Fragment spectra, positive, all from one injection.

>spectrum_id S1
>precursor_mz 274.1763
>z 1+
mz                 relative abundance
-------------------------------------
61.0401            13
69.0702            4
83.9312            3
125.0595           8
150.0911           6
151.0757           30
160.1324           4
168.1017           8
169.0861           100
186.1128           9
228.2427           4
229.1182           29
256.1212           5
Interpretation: Precursor loses C2H7N to 229.1182. Tentative formulas, best first: C12H24N3O4+ (82% of fragment height). The first would be C12H23N3O4 as [M+H]+. Under C12H24N3O4+: fragments: 229.1182 C10H17N2O4+, 186.1128 C9H16NO3+, 169.0861 C9H13O3+, 168.1017 C9H14NO2+, 160.1324 C8H18NO2+, 151.0757 C9H11O2+, 150.0911 C9H12NO+, 125.0595 C7H9O2+. tR 38 s.

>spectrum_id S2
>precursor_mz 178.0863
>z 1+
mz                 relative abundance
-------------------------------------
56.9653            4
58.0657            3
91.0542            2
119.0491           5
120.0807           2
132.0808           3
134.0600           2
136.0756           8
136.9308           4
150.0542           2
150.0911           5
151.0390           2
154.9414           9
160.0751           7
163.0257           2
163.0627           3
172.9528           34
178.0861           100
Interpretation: Composition C10H12NO2+; not identified further. This scan alone may not settle the call. tR 38 s.

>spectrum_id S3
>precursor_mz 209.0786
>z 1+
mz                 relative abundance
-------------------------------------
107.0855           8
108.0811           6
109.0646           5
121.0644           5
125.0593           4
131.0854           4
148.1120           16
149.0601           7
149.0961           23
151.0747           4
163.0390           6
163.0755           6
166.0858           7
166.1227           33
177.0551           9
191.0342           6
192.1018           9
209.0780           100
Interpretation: Composition C9H14NaO4+; not identified further. This ion alone may not settle the call. tR 40 s.

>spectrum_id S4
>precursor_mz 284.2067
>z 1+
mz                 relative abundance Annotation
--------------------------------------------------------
87.0440            2
89.0598            79                 C4H9O2+
107.0703           2
133.0859           60                 C6H13O3+
151.0967           5                  C6H15O4+
169.0735           7
177.1121           12
180.0657           11
195.1230           4                  C8H19O5+ loss of C4H11NO
226.0704           6
239.1490           100                C10H23O6+ loss of C2H7N
284.2069           2                  C12H30NO6+ (precursor)
Interpretation: [M+NH4]+ of C12H26O6; best candidate, uncertain: 3,6,9,12,15-Pentaoxaheptadecan-1-ol, CCOCCOCCOCCOCCOCCO. Class: Organooxygen compounds. (p = 0.54). tR 41 s.
Possible structures for C12H26O6 [M+NH4]+ (probability): 0.54 3,6,9,12,15-Pentaoxaheptadecan-1-ol, CCOCCOCCOCCOCCOCCO; 0.46 not listed

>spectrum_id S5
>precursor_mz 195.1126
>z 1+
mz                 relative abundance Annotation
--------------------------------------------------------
70.0655            38                 C4H8N+
89.0598            9
98.0601            11                 C5H8NO+ loss of C5H7NO
107.0492           4                  C7H7O+ loss of C3H8N2O
121.0648           3                  C8H9O+ loss of C2H6N2O
125.0598           3                  C7H9O2+ loss of C3H6N2
133.0284           6
135.0440           6                  C8H7O2+ loss of C2H8N2
135.0805           4                  C9H11O+ loss of CH4N2O
149.0596           4                  C9H9O2+ loss of CH6N2
149.0963           3
150.0313           4
153.0547           4
163.0394           3
165.0547           17
167.0701           2
177.0547           4
195.1130           100                C10H15N2O2+ (precursor)
Interpretation: Ion C10H15N2O2+, likely [M+H]+ of C10H14N2O2; structure open. (p = 0.81). tR 41 s.
Possible structures for C10H14N2O2 [M+H]+ (probability): 0.41 O=C1C2CCCN2C(=O)C2CCCN12; 0.06 C=CCC1NC(=O)C2CCCN2C1=O; 0.53 not listed

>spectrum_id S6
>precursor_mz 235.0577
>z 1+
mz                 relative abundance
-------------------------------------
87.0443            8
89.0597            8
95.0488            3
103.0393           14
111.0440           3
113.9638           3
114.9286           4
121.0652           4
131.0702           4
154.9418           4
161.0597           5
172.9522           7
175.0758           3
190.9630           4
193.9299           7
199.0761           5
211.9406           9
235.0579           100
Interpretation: Tentative composition C10H12NaO5+. This ion alone may not settle the call. tR 41 s.

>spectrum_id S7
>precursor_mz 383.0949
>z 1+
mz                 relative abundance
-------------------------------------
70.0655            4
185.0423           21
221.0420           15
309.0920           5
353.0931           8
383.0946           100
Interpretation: Precursor loses C6H10O5 to 221.0420. Small ions: 70.0655 C4H8N+. tR 42 s.

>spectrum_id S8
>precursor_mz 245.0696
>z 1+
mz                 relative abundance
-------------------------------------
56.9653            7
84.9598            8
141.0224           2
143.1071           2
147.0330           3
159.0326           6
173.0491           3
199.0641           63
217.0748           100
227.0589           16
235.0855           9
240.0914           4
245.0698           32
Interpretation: Reads as metal adduct ion. (p = 0.85). tR 43 s.

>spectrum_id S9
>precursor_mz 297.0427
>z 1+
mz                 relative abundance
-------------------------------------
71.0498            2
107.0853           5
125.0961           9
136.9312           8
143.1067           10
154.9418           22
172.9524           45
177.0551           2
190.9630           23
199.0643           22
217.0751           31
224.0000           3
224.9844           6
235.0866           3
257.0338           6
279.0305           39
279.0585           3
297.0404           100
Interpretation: Small ions: 107.0853 C8H11+. tR 44 s.

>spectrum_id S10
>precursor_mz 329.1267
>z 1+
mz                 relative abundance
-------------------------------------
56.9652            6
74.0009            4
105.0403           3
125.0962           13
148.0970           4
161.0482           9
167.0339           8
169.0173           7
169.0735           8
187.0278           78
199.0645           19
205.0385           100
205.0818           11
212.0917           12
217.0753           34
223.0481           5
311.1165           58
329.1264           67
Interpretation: Precursor loses H2O to 311.1165. Small ions: 125.0962 C8H13O+. tR 45 s.

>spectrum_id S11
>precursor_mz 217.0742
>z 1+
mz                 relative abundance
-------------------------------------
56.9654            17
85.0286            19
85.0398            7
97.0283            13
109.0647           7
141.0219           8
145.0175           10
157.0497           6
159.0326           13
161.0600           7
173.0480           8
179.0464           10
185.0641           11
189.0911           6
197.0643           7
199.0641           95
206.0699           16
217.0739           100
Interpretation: Precursor loses H2O to 199.0641. Small ions: 109.0647 C7H9O+, 97.0283 C5H5O2+, 85.0398 C3H5N2O+, 85.0286 C4H5O2+. Tentative formulas, best first: C9H14ClN2O2+ (59% of fragment height). tR 45 s.

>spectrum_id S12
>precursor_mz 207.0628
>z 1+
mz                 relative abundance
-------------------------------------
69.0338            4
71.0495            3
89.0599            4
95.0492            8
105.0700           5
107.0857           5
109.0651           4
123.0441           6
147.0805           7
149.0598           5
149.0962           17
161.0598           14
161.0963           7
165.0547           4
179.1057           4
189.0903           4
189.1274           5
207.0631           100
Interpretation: Tentative composition C9H12NaO4+. This ion alone may not settle the call. tR 47 s.

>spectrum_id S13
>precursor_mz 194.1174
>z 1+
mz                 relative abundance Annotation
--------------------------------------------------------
58.0656            16                 C3H8N+
59.0734            1
107.0489           2                  C7H7O+ loss of C4H9NO
118.0464           2
134.1041           1
135.0441           45                 C8H7O2+ loss of C3H9N
148.0756           1
165.0548           1
170.9147           1
171.0850           1
176.0698           1
188.9250           4
194.1176           100                C11H16NO2+ (precursor)
Interpretation: [M]+ of C11H16NO2; a weak lead is (4-carboxyphenyl)methyl-trimethylazanium, C[N+](C)(C)Cc1ccc(C(=O)O)cc1 or something close to it. (p = 0.52). tR 48 s.
Possible structures for C11H16NO2 [M]+ (probability): 0.50 (4-carboxyphenyl)methyl-trimethylazanium, C[N+](C)(C)Cc1ccc(C(=O)O)cc1; 0.06 (3-carboxyphenyl)methyl-trimethylazanium, C[N+](C)(C)Cc1cccc(C(=O)O)c1; 0.44 not listed

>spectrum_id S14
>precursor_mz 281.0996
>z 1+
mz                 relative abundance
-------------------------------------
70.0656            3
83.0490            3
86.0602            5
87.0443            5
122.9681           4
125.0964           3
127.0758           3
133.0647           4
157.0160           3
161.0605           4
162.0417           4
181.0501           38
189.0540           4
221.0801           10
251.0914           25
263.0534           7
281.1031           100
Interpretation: Small ions: 127.0758 C7H11O2+, 125.0964 C8H13O+, 87.0443 C4H7O2+, 86.0602 C4H8NO+, 83.0490 C5H7O+, 70.0656 C4H8N+. tR 49 s.

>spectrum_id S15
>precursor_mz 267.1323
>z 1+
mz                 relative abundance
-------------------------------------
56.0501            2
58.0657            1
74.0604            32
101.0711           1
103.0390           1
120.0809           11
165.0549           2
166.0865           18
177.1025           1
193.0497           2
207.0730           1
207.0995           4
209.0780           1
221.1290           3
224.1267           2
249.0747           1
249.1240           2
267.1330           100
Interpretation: Small ions: 166.0865 C9H12NO2+, 120.0809 C8H10N+, 74.0604 C3H8NO+, 56.0501 C3H6N+. tR 53 s.

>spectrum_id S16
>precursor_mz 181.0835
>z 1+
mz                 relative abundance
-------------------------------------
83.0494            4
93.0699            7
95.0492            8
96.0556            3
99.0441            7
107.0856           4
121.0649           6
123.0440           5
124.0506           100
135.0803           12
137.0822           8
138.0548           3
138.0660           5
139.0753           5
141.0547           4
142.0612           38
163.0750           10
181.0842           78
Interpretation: Composition C8H14NaO3+; not identified further. This ion alone may not settle the call. tR 55 s.

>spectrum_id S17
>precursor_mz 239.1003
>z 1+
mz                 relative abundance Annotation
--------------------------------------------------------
83.0218            3
89.0598            43                 C4H9O2+
107.0704           1
133.0860           17                 C6H13O3+
151.0965           1
177.1126           1
179.0681           13                 C8H12NaO3+ loss of CH4N2O
182.0813           4                  C9H12NO3+ loss of H4NNaO
196.0941           3                  C8H15NNaO3+ loss of HNCO
221.0802           2
221.1183           1
239.1012           100                C9H16N2NaO4+ (precursor)
Interpretation: Ion C9H16N2NaO4+, likely [M+Na]+ of C9H16N2O4; structure open. (p = 0.77). tR 55 s.

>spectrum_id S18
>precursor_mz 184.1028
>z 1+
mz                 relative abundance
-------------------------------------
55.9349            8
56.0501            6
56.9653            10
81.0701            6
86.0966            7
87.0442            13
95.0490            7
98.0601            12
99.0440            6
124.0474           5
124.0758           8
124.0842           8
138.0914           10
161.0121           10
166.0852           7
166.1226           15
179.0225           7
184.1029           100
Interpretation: Unknown. tR 56 s.

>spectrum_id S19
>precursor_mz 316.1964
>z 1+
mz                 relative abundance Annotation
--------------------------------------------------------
87.0442            100                C4H7O2+
89.0596            6                  C4H9O2+
94.1135            5
115.9146           5
131.0706           6                  C6H11O3+
175.0971           16
198.8362           6
263.1518           6
298.0431           5
Interpretation: Tentative composition C12H30NO8+. (p = 0.66). tR 57 s.

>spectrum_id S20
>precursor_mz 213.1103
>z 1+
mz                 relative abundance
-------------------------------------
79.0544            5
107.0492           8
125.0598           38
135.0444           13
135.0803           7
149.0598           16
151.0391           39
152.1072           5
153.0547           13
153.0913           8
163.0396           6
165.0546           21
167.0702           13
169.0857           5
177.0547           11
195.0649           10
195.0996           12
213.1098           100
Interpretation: Tentative composition C9H18NaO4+. This spectrum alone may not be enough to confirm it. tR 57 s.

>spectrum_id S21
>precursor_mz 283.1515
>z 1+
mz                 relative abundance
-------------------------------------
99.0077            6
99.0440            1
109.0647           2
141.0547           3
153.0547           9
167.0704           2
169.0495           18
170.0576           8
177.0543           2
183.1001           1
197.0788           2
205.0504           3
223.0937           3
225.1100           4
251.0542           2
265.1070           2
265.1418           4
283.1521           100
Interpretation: Precursor loses H2O to 265.1418. Small ions: 99.0440 C5H7O2+. tR 58 s.

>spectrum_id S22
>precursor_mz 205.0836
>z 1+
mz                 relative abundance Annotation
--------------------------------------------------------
117.0699           3
118.0647           2
131.0855           2
144.0804           4
145.0645           4                  C10H9O+ loss of H5NaO2
145.1011           2
146.0602           18
147.0417           82                 C7H8NaO2+ loss of C3H6O
147.0810           2
159.0802           2
159.0926           2
163.0757           4                  C10H11O2+ loss of H3NaO
163.1117           5
177.0911           3
187.0744           3
187.1111           2
188.0706           29
205.0837           100                C10H14NaO3+ (precursor)
Interpretation: Tentative composition C10H14NaO3+. This scan alone may not settle the call. (p = 0.71). tR 58 s.
Possible structures for C10H14O3 [M+Na]+ (probability): 0.06 2,2,6-trimethyl-7,7a-dihydro-3aH-1,3-benzodioxol-4-one, CC1=CC(=O)C2OC(C)(C)OC2C1; 0.04 2,2-dimethyl-4,4a,8,8a-tetrahydro-1,3-benzodioxin-5-one, CC1(C)OCC2C(=O)C=CCC2O1; 0.04 5-[(4S)-2,2-dimethyl-1,3-dioxolan-4-yl]penta-2,4-dienal, CC1(C)OCC(C=CC=CC=O)O1; 0.03 2,2,3a-trimethyl-4,7a-dihydro-1,3-benzodioxol-5-one, CC1(C)OC2C=CC(=O)CC2(C)O1; 0.83 not listed

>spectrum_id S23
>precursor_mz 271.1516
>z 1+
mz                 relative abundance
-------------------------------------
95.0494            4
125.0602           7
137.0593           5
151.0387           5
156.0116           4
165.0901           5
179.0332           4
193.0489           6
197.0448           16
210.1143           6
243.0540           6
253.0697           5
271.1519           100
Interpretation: Unassigned. tR 59 s.

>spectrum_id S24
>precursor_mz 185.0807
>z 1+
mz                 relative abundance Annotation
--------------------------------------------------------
85.0649            18                 C5H9O+
97.0647            27                 C6H9O+ loss of C3H4O3
101.0599           17                 C5H9O2+ loss of C4H4O2
107.0855           25                 C8H11+ loss of CH2O4
109.0650           21                 C7H9O+ loss of C2H4O3
111.0804           34                 C7H11O+ loss of C2H2O3
121.0649           18                 C8H9O+ loss of CH2O2 + H2O
125.0233           22                 C6H5O3+ loss of C3H8O
125.0598           48                 C7H9O2+ loss of C2H4O2
125.0962           31
125.1071           26
126.0914           100
139.0755           22                 C8H11O2+ loss of CH2O2
139.1121           19
153.0553           28                 C8H9O3+ loss of CH4O
157.0497           19                 C7H9O4+ loss of C2H4
167.1067           31
185.0811           35                 C9H13O4+ (precursor)
Interpretation: Ion C9H13O4+, likely [M+H]+ of C9H12O4; structure open. (p = 0.86). tR 59 s.
Possible structures for C9H12O4 [M+H]+ (probability): 0.15 Vanylglycol, COc1cc(C(O)CO)ccc1O; 0.04 2-(dimethoxymethyl)benzene-1,4-diol, COC(OC)c1cc(O)ccc1O; 0.81 not listed

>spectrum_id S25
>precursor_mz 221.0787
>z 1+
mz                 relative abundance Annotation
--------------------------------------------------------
123.0418           10                 C5H8NaO2+ loss of C5H6O2
123.0807           6                  C8H11O+ loss of C2H3NaO3
133.0647           9                  C9H9O+ loss of CH5NaO3
133.1011           9
137.0599           8                  C8H9O2+ loss of C2H5NaO2
147.0810           7                  C10H11O+ loss of H3NaO3
149.0692           6
150.0552           24
151.0757           8                  C9H11O2+ loss of CH3NaO2
161.0593           21                 C10H9O2+ loss of H5NaO2
163.0754           6                  C10H11O2+ loss of H3NaO2
175.0754           23
175.1119           8
179.0701           32                 C10H11O3+ loss of H3NaO
179.1068           6
193.0857           12
203.0700           12
221.0789           100                C10H14NaO4+ (precursor)
Interpretation: Tentative composition C10H14NaO4+. This scan alone may not settle the call. (p = 0.79). tR 60 s.

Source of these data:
Sample origin: Homo sapiens
MS platform: Q Exactive
Preparation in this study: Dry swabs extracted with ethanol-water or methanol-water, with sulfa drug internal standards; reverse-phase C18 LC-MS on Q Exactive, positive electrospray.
Sample metadata: method: C18 reverse phase, positive ESI, Q Exactive; material: saliva swab; time: day 13; extract: methanol-water (4:1); clinical group: Staphylococcus aureus device infection; treatment: bacteriophage therapy with antibiotics
Data set: Bacteriophage
